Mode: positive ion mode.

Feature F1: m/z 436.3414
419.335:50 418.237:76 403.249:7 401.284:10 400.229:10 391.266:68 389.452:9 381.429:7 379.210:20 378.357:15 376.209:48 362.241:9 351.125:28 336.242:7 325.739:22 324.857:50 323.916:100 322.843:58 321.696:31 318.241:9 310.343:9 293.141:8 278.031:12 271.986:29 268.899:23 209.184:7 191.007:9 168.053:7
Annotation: Best ion formula, uncertain: C26H46NO4+. Much of the strong signal is not assigned to this ion. Retention 87.6 min.

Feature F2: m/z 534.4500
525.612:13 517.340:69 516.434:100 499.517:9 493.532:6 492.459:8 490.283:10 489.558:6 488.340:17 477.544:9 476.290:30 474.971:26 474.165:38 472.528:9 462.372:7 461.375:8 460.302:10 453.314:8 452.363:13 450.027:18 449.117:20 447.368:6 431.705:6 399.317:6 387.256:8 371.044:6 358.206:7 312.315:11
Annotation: Best ion formula, uncertain: C33H60NO4+. Retention 87.7 min.

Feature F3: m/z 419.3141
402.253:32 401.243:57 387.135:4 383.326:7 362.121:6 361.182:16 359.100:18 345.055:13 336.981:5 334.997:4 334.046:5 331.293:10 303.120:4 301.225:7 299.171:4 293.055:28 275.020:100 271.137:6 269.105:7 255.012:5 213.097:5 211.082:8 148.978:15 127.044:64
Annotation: Best ion formula, uncertain: C26H43O4+. Much of the strong signal is not assigned to this ion. Retention 87.7 min.

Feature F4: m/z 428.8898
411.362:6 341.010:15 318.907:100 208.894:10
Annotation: The ion is C9H16Cl6O4P+. This scan alone may not settle the call. Much of the strong signal is not assigned to this ion. Retention 87.8 min.

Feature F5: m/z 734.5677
716.631:5 674.407:6 649.255:4 183.964:100[C2H3NO7P+]
Annotation: The ion is C40H81NO8P+. This scan alone may not settle the call. Retention 87.9 min.

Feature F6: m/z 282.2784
282.279:100[precursor] 265.253:32[C18H33O+ (NH3 lost)] 247.242:39[C18H31+ (H2O + NH3 lost)] 212.201:4[C13H26NO+ (C5H10 lost)] 198.185:4[C12H24NO+ (C6H12 lost)] 191.179:4 184.170:4[C11H22NO+ (C7H14 lost)] 177.164:5 170.154:4[C10H20NO+] 163.148:8 156.138:6[C9H18NO+] 153.127:4[C10H17O+] 149.133:11[C11H17+] 142.123:7[C8H16NO+] 139.112:5[C9H15O+] 135.117:13[C10H15+] 128.107:10[C7H14NO+] 125.096:6[C8H13O+] 123.117:6[C9H15+] 121.101:9[C9H13+] 114.091:11[C6H12NO+] 111.117:10[C8H15+] 111.080:6[C7H11O+] 109.101:8[C8H13+] 100.076:7[C5H10NO+] 97.101:16[C7H13+] 97.065:4[C6H9O+] 95.086:10[C7H11+]
Annotation: A weak lead: FA 18:1 amide, C18H35NO, [M+H]+. Retention 87.9 min.

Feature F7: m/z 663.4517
607.390:16[C38H56O4P+ (C4H8 lost)] 551.328:66[C34H48O4P+] 495.265:100[C30H40O4P+] 439.203:14[C26H32O4P+]
Annotation: [M+H]+ of C42H63O4P, probably Tris(2,4-di-tert-butylphenyl)phosphate, CC(C)(C)c1ccc(OP(=O)(Oc2ccc(C(C)(C)C)cc2C(C)(C)C)Oc2ccc(C(C)(C)C)cc2C(C)(C)C)c(C(C)(C)C)c1. Likely class: Organic phosphoric acids and derivatives. Retention 87.9 min.
Possible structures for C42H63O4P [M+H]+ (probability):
  Tris(2,4-di-tert-butylphenyl)phosphate, CC(C)(C)c1ccc(OP(=O)(Oc2ccc(C(C)(C)C)cc2C(C)(C)C)Oc2ccc(C(C)(C)C)cc2C(C)(C)C)c(C(C)(C)C)c1, p=0.80
  tris(3,5-ditert-butylphenyl) phosphate, CC(C)(C)c1cc(OP(=O)(Oc2cc(C(C)(C)C)cc(C(C)(C)C)c2)Oc2cc(C(C)(C)C)cc(C(C)(C)C)c2)cc(C(C)(C)C)c1, p=0.04
  none of these, p=0.16

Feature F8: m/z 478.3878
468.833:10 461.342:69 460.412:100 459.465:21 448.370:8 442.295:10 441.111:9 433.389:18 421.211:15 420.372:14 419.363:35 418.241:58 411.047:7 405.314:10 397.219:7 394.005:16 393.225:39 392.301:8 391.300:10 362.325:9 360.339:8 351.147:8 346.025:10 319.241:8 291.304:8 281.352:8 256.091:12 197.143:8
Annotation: Best ion formula, uncertain: C29H52NO4+. This scan alone may not settle the call. Retention 88.0 min.

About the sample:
Organism: Mus musculus
MS platform: LTQ Orbitrap Velos
Preparation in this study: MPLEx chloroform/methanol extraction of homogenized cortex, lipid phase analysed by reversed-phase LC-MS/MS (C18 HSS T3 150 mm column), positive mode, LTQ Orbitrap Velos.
Strain: C57BL/6J
Treatment: West Nile virus E218A mutant
Time: 1 days
Extract: MPLEx chloroform/methanol, lipid phase
Material: brain cortex
Method: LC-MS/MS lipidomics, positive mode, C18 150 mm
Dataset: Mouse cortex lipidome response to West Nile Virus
Keywords: omics, lipidomics, WNV
Repository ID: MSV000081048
